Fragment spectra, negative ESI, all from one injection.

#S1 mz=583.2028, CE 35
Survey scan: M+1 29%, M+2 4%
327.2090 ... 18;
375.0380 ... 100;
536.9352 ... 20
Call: The ion is C27H35O14-. This scan alone may not settle the call. Much of the strong signal is not assigned to this ion. RT 37.4 min.

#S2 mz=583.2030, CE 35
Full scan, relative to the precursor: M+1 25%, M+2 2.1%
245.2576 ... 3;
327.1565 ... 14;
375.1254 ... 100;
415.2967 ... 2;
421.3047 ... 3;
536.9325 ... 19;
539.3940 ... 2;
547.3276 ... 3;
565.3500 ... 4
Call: The ion is C27H35O14-. This scan alone may not settle the call. Much of the strong signal is not assigned to this ion. RT 37.4 min.

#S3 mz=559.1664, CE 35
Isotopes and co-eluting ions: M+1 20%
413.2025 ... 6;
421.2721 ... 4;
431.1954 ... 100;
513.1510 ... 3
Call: Candidate ion formulas, none certain: C32H26F3N2O2S-, score 0.34. RT 37.5 min.

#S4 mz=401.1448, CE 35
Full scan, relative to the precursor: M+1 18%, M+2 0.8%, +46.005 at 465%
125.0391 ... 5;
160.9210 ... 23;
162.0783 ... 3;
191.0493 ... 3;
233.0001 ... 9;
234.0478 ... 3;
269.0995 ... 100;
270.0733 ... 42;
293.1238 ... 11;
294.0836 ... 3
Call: Best ion formula, uncertain: C18H25O10-. Much of the strong signal is not assigned to this ion. RT 37.2 min.

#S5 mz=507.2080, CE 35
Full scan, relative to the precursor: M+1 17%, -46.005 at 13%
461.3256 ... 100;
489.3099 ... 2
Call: The ion is C22H35O13-. This scan alone may not settle the call. Much of the strong signal is not assigned to this ion. RT 37.4 min.

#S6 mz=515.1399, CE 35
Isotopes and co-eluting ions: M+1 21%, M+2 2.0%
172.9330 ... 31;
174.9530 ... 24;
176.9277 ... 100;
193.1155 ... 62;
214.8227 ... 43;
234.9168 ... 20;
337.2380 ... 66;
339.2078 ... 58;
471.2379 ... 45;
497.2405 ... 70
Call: Best ion formula, uncertain: C22H27O14-. Much of the strong signal is not assigned to this ion. RT 37.5 min.

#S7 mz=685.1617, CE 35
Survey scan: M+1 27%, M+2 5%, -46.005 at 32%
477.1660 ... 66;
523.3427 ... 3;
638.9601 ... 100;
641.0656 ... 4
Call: Best ion formula, uncertain: C29H33O19-. This scan alone may not settle the call. Much of the strong signal is not assigned to this ion. RT 37.0 min.

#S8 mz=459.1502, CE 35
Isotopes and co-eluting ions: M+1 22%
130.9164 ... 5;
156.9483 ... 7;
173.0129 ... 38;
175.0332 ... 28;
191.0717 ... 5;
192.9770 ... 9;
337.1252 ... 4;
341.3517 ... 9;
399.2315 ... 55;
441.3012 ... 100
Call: Best ion formula, uncertain: C20H27O12-. Much of the strong signal is not assigned to this ion. RT 37.5 min.

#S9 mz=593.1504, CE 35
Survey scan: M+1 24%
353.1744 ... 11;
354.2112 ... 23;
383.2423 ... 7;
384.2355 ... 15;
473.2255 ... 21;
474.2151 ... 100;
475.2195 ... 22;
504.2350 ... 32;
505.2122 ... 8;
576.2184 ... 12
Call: Best ion formula, uncertain: C27H29O15-. This scan alone may not settle the call. Much of the strong signal is not assigned to this ion. RT 36.8 min.

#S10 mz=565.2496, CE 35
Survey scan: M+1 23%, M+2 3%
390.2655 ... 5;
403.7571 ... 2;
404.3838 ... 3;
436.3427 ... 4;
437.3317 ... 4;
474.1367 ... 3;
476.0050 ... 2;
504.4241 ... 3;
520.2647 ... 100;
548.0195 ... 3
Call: Best ion formula, uncertain: C25H41O14-. This scan alone may not settle the call. Much of the strong signal is not assigned to this ion. RT 37.3 min.

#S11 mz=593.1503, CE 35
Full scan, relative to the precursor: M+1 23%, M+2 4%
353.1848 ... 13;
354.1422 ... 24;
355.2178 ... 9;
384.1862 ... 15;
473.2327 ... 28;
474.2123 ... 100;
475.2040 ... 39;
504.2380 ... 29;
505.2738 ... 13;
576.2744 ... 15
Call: Best ion formula, uncertain: C27H29O15-. Another ion of the same compound would help confirm this. Much of the strong signal is not assigned to this ion. RT 36.9 min.

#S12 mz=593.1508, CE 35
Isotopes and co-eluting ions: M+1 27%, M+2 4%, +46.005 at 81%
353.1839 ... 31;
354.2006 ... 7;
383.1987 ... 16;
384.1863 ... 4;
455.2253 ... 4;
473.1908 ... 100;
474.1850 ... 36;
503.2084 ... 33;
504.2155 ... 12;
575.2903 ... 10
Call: Best ion formula, uncertain: C27H29O15-. This scan alone may not settle the call. Much of the strong signal is not assigned to this ion. RT 36.7 min.

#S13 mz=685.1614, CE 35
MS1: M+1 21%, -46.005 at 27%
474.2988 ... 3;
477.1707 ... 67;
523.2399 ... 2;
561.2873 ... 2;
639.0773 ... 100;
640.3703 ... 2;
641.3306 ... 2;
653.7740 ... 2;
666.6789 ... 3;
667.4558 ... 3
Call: Best ion formula, uncertain: C29H33O19-. This scan alone may not settle the call. Much of the strong signal is not assigned to this ion. RT 37.0 min.

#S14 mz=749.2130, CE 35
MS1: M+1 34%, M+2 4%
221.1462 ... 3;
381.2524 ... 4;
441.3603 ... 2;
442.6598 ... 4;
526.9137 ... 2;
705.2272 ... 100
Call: Best ion formula, uncertain: C31H41O21-. RT 37.2 min.
Annotated peaks: m/z 705.2272 C30H41O19-

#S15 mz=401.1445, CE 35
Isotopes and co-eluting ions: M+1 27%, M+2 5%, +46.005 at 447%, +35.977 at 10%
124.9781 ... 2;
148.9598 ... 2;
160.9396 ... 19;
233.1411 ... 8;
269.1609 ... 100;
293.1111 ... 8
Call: The ion is C18H25O10-. This scan alone may not settle the call. Much of the strong signal is not assigned to this ion. RT 37.0 min.

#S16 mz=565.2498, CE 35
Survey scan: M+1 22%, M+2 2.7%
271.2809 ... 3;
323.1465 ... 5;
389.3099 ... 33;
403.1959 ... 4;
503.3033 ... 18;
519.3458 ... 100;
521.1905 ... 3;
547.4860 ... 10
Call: Best ion formula, uncertain: C25H41O14-. This scan alone may not settle the call. Much of the strong signal is not assigned to this ion. RT 37.2 min.

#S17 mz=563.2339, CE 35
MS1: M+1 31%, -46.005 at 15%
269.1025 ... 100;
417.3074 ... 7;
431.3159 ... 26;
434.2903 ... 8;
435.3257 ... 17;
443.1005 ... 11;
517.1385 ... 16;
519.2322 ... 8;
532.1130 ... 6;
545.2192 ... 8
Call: Best ion formula, uncertain: C25H39O14-. This scan alone may not settle the call. RT 37.6 min.
Annotated peaks: m/z 269.1025 C13H17O6-

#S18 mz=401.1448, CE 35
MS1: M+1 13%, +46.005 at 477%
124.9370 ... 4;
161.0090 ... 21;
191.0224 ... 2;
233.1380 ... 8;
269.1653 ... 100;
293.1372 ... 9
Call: The ion is C18H25O10-. This scan alone may not settle the call. Much of the strong signal is not assigned to this ion. RT 37.1 min.

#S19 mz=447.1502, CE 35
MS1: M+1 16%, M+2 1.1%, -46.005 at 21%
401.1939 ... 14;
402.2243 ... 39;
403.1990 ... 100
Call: Best ion formula, uncertain: C19H27O12-. Much of the strong signal is not assigned to this ion. RT 37.4 min.

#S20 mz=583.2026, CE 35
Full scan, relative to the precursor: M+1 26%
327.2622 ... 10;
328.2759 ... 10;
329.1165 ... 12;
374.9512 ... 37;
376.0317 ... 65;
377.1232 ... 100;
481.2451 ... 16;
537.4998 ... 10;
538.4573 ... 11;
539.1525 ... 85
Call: Best ion formula, uncertain: C27H35O14-. Much of the strong signal is not assigned to this ion. RT 37.7 min.

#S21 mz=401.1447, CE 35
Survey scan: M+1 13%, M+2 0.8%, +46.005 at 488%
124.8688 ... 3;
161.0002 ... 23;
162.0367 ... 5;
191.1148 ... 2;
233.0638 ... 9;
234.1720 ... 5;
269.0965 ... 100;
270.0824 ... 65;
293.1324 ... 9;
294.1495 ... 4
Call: The ion is C18H25O10-. This scan alone may not settle the call. Much of the strong signal is not assigned to this ion. RT 37.3 min.

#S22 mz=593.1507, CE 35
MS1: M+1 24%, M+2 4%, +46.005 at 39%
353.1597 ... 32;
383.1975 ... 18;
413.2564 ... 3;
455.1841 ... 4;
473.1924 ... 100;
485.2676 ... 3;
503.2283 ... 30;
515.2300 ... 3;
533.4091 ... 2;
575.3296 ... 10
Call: Best ion formula, uncertain: C27H29O15-. This scan alone may not settle the call. Much of the strong signal is not assigned to this ion. RT 36.7 min.

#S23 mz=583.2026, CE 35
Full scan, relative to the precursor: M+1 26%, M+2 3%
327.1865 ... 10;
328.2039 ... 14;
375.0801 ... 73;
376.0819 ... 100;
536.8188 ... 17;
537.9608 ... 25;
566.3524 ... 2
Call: The ion is C27H35O14-. This scan alone may not settle the call. RT 37.5 min.

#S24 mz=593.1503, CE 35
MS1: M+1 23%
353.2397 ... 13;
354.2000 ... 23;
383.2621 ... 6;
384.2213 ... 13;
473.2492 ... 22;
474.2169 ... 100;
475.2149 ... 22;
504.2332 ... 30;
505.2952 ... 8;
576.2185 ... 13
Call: Best ion formula, uncertain: C27H29O15-. This scan alone may not settle the call. Much of the strong signal is not assigned to this ion. RT 36.9 min.

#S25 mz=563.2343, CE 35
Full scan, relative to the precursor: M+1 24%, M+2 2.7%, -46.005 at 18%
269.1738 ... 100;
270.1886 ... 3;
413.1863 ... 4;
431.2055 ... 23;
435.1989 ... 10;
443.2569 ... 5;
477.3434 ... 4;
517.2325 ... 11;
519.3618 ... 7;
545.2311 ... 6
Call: Best ion formula, uncertain: C25H39O14-. This scan alone may not settle the call. RT 37.6 min.

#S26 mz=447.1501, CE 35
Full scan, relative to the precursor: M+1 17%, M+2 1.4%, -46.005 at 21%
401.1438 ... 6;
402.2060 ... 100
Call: Best ion formula, uncertain: C19H27O12-. Much of the strong signal is not assigned to this ion. RT 37.1 min.

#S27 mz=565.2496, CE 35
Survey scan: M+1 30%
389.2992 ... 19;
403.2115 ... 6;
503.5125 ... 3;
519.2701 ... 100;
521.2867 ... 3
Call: Best ion formula, uncertain: C25H41O14-. This scan alone may not settle the call. Much of the strong signal is not assigned to this ion. RT 37.3 min.

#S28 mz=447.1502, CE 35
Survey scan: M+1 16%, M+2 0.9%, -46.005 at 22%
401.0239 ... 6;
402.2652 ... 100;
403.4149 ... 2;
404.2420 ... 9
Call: Best ion formula, uncertain: C19H27O12-. Much of the strong signal is not assigned to this ion. RT 37.1 min.

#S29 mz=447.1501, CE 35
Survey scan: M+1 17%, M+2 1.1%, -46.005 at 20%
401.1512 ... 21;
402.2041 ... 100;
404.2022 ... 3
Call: Best ion formula, uncertain: C19H27O12-. This scan alone may not settle the call. Much of the strong signal is not assigned to this ion. RT 37.1 min.

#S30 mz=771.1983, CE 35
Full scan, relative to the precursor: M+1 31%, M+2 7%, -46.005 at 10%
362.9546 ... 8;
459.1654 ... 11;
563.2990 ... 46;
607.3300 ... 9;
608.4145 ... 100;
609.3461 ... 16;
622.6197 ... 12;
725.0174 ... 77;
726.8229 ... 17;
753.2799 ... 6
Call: Best ion formula, uncertain: C33H39O21-. Much of the strong signal is not assigned to this ion. RT 37.6 min.

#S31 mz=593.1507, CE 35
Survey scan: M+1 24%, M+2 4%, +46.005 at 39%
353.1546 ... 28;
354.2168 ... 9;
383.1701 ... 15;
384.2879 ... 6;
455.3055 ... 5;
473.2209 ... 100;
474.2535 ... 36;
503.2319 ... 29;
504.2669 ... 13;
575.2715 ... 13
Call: Best ion formula, uncertain: C27H29O15-. Much of the strong signal is not assigned to this ion. RT 36.7 min.

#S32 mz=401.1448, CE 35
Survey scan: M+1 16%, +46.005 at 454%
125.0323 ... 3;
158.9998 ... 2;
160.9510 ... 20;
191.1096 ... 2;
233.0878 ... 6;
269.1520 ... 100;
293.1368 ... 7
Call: The ion is C18H25O10-. This scan alone may not settle the call. Much of the strong signal is not assigned to this ion. RT 37.1 min.

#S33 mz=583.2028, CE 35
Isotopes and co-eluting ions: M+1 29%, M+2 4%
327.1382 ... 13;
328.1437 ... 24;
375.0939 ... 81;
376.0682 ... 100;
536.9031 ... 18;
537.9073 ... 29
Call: The ion is C27H35O14-. This scan alone may not settle the call. RT 37.4 min.

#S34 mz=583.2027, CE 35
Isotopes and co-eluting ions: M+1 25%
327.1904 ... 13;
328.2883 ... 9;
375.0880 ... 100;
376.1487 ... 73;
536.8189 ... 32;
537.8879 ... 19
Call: The ion is C27H35O14-. This scan alone may not settle the call. Much of the strong signal is not assigned to this ion. RT 37.5 min.

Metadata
Listed for the study as a whole: Petroselinum crispum, blank sample
MS platform: LTQ-FT (Thermo Fisher Scientific)
Run details: treatment: cultivation shelf grown, 34S labeled; cultivar: Paramount; organism: Petroselinum crispum
Data set: LC-MS analysis of parsley
Accession: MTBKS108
